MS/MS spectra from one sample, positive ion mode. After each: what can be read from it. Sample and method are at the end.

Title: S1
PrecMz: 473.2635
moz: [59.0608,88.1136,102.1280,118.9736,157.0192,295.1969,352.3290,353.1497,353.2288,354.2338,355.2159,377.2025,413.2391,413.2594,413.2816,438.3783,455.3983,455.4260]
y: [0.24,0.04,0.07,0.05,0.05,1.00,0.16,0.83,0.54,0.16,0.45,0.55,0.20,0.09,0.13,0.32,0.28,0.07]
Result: Fragments with one fitting formula: 102.1280 C6H16N+, 59.0608 C2H7N2+. RT 138 s.

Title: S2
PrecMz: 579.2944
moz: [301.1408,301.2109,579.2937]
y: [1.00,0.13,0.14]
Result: Tentative composition C32H44NaO8+. A better scan would help confirm this. Confidence 0.83. RT 138 s.
Fragment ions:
  301.1408 C16H22NaO4+
  579.2937 precursor

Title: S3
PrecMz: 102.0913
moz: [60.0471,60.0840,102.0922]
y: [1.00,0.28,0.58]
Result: Tentative composition C5H12NO+. RT 139 s.

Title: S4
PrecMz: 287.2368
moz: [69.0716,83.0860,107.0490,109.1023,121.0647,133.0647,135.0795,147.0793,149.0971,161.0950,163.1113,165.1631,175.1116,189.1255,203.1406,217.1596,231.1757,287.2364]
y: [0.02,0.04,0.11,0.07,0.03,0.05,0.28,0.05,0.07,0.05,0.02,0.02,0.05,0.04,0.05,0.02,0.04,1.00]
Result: Likely formula C20H30O ([M+H]+, ion C20H31O+). Confidence 0.87. RT 140 s.
Fragment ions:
  83.0860 C6H11+
  107.0490 C7H7O+ (C13H24 lost)
  121.0647 C8H9O+ (C12H22 lost)
  133.0647 C9H9O+ (C11H22 lost)
  135.0795 C9H11O+ (C11H20 lost)
  147.0793 C10H11O+ (C10H20 lost)
  161.0950 C11H13O+ (C9H18 lost)
  163.1113 C11H15O+ (C9H16 lost)
  165.1631 C12H21+ (C8H10O lost)
  175.1116 C12H15O+ (C8H16 lost)
  217.1596 C15H21O+ (C5H10 lost)
  287.2364 precursor

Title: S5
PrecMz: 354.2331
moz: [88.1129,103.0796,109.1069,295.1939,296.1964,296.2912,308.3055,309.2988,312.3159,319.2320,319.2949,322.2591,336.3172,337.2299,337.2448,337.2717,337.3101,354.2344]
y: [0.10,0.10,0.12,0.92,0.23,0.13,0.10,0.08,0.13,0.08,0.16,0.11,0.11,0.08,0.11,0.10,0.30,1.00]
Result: Fragments with one fitting formula: 88.1129 C5H14N+. RT 140 s.

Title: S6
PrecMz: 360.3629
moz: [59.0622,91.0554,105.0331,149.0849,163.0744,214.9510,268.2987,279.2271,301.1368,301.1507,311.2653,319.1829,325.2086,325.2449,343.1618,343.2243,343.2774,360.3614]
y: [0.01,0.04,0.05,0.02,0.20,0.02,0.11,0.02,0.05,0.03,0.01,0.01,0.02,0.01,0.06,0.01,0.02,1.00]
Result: Composition C25H46N+; not identified further. A better scan would help confirm this. RT 140 s.

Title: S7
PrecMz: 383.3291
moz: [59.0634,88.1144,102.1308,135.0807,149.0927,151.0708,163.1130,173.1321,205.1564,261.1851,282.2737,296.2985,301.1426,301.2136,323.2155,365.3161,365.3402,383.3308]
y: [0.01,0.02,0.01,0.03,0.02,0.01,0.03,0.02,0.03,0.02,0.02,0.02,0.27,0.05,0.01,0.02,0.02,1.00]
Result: Tentative composition C27H43O+. The call may need more than this one scan. RT 140 s.

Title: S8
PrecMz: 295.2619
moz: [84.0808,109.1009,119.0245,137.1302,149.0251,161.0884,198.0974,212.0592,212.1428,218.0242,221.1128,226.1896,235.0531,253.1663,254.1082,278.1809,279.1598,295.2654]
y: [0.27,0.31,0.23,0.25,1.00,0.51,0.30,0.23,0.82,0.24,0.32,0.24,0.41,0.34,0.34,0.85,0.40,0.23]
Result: Fragments with one fitting formula: 109.1009 C8H13+, 84.0808 C5H10N+. Commonly read as 84.0808 (lysine or pipecolate immonium), though other structures fit. RT 142 s.

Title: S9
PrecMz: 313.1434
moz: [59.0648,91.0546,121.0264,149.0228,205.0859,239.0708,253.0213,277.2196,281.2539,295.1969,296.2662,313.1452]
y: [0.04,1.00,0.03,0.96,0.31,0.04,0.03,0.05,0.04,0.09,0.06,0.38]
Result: Likely Benzyl butyl phthalate, CCCCOC(=O)c1ccccc1C(=O)OCc1ccccc1 or a close isomer (C19H20O4, [M+H]+). Likely class: Benzene and substituted derivatives. Confidence 0.70. RT 142 s.
Possible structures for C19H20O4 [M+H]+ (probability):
  Benzyl butyl phthalate, CCCCOC(=O)c1ccccc1C(=O)OCc1ccccc1 0.70
  other 0.30
Fragment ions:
  91.0546 C7H7+
  149.0228 C8H5O3+ (C11H16O lost)
  205.0859 C12H13O3+ (C7H8O lost)
  313.1452 precursor

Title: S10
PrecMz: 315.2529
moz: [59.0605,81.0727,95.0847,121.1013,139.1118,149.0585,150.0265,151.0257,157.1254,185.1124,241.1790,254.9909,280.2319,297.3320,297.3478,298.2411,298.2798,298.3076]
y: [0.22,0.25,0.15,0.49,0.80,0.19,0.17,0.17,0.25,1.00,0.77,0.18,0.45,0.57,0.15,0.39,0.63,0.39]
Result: Composition C18H35O4+; not identified further. RT 142 s.

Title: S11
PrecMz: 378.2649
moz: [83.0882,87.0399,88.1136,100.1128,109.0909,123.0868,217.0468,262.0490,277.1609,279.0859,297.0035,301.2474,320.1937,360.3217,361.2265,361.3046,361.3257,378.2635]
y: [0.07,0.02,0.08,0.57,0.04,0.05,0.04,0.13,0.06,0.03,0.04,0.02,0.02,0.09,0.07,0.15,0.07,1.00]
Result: Tentative composition C22H36NO4+. A better scan would help confirm this. RT 143 s.

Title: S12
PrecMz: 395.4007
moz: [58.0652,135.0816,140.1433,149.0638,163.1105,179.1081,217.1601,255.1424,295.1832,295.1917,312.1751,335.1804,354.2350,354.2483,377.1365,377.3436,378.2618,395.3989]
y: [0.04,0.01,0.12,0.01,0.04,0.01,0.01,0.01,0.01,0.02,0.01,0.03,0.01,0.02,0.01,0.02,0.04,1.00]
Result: Tentative composition C25H51N2O+. A better scan would help confirm this. RT 143 s.

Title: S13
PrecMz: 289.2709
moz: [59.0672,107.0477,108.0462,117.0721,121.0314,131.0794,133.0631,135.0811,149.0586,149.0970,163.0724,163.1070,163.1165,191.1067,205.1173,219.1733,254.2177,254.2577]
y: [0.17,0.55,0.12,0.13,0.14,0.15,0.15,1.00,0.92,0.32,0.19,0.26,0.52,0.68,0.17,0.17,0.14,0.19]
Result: Not annotated. RT 144 s.

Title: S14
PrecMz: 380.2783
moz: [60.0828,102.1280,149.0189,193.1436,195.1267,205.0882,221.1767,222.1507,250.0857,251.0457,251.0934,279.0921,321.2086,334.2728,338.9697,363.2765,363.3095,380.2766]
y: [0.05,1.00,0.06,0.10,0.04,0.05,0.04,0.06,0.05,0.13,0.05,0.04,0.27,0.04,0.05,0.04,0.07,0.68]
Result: Formula candidates: C22H38NO4+ 0.40. Fragments with one fitting formula: 102.1280 C6H16N+. RT 145 s.

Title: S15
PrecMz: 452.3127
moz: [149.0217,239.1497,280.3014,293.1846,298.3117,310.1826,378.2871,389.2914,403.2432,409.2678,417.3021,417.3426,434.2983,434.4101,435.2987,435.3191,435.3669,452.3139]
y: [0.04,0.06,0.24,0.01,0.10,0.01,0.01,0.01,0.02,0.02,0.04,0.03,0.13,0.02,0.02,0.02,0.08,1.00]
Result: Tentative composition C22H47NO6P+. A better scan would help confirm this. RT 145 s.

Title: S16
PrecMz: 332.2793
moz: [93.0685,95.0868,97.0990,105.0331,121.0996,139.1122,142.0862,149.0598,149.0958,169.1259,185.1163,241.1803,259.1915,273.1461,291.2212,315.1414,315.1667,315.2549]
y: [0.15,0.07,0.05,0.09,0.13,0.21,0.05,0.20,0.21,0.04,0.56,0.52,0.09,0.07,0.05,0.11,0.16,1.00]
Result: Tentative composition C18H38NO4+. This ion alone may not settle the call. RT 146 s.

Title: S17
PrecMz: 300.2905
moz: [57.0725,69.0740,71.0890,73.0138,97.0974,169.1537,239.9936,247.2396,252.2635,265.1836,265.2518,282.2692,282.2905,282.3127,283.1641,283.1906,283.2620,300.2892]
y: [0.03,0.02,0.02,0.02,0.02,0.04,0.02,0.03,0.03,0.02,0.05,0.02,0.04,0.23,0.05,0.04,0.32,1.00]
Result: Composition C18H38NO2+; not identified further. RT 150 s.

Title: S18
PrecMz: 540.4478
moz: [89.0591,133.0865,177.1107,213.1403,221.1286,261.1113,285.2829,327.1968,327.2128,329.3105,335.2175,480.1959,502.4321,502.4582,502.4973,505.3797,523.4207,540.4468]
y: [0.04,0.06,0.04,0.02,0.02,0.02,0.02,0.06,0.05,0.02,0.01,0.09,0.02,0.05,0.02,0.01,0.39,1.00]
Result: Likely formula C28H58O8 ([M+NH4]+, ion C28H62NO8+). A better scan would help confirm this. Confidence 0.74. RT 151 s.
Possible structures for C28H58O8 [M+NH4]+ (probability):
  CCCCCCCCCCCCCCOCCOCCOCCOCCOCCOCCOCCO 0.19
  CCCCCCCCCCCCC(C)OCCOCCOCCOCCOCCOCCOCCO (in silico) 0.04
  other 0.77
Fragment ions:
  523.4207 C28H59O8+ (NH3 lost)
  540.4468 precursor

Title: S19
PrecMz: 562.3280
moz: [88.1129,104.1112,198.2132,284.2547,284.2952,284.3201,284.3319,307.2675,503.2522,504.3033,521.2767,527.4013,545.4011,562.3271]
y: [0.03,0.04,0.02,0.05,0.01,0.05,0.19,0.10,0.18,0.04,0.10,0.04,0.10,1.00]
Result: Neutral losses: C3H9N to 503.2522. Fragments with one fitting formula: 88.1129 C5H14N+. RT 151 s.

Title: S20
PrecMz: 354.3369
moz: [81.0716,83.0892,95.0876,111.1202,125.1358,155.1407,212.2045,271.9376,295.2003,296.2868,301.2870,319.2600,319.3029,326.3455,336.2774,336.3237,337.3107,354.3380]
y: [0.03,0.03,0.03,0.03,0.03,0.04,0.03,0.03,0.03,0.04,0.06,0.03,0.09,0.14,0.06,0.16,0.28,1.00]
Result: Composition C22H44NO2+; not identified further. RT 153 s.

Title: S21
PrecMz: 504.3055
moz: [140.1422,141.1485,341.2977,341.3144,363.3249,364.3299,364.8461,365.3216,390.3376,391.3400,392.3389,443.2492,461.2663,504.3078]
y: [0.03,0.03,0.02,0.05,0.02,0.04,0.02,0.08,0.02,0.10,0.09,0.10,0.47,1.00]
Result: Composition C23H48NNaO7P+; not identified further. A better scan would help confirm this. RT 153 s.

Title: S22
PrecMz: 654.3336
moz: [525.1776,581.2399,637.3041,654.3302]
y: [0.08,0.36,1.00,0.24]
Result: Tentatively CC(C)(C)c1ccc(OP2(=O)OCC3(CO2)COP(=O)(Oc2ccc(C(C)(C)C)cc2C(C)(C)C)OC3)c(C(C)(C)C)c1 (C33H50O8P2, [M+NH4]+). Confidence 0.63. RT 154 s.
Possible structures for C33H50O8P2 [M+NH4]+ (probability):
  CC(C)(C)c1ccc(OP2(=O)OCC3(CO2)COP(=O)(Oc2ccc(C(C)(C)C)cc2C(C)(C)C)OC3)c(C(C)(C)C)c1 0.63
  other 0.37
Fragment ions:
  525.1776 C25H35O8P2+ (C8H19N lost)
  581.2399 C29H43O8P2+ (C4H11N lost)
  637.3041 C33H51O8P2+ (NH3 lost)
  654.3302 precursor

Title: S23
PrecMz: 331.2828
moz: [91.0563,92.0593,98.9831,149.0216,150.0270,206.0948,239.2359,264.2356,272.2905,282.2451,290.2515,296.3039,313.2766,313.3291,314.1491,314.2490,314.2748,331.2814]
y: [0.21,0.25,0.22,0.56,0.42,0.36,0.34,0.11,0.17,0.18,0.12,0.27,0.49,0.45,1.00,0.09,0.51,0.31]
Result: Tentative composition C19H39O4+. A better scan would help confirm this. RT 154 s.

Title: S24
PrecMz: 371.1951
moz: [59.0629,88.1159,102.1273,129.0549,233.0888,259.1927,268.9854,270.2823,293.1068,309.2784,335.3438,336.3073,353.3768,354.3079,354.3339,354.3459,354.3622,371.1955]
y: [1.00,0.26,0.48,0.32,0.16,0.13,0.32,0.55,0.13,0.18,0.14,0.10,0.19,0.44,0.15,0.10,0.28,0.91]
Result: Fragments with one fitting formula: 129.0549 C6H9O3+, 102.1273 C6H16N+. RT 155 s.

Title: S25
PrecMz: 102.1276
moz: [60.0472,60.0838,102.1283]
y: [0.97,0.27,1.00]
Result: Tentative composition C6H16N+. RT 157 s.

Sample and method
Source: Mus musculus
Time: 24 weeks of age
Material: sciatic nerve
Strain: C57BL/6
Treatment: high-fat diet, diet reversed to control
Project: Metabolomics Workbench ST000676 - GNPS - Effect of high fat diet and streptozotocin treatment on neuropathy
